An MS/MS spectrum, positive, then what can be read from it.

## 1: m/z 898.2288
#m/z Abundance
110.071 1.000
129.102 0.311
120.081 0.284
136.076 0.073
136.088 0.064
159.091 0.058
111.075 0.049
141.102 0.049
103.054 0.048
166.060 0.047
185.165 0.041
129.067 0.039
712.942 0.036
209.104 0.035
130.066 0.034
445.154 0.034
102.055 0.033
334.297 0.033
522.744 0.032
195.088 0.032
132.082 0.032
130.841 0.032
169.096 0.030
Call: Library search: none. No confident formula. Fragments with one fitting formula: 159.091 C10H11N2+, 136.076 C8H10NO+, 129.102 C6H13N2O+, 120.081 C8H10N+, 110.071 C5H8N3+. Commonly read as 120.081 (phenylalanine immonium), 110.071 (histidine immonium), though other structures fit. The spectrum may be mixed. Retention time: 16.9 min. CE 50.

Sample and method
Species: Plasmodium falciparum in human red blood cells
MS platform: Thermo Orbitrap Exploris 240
Health: infected
Treatment: vehicle (DMSO)
Strain: PfD7-GFP
Material: red blood cells
Time: 12 h
Sample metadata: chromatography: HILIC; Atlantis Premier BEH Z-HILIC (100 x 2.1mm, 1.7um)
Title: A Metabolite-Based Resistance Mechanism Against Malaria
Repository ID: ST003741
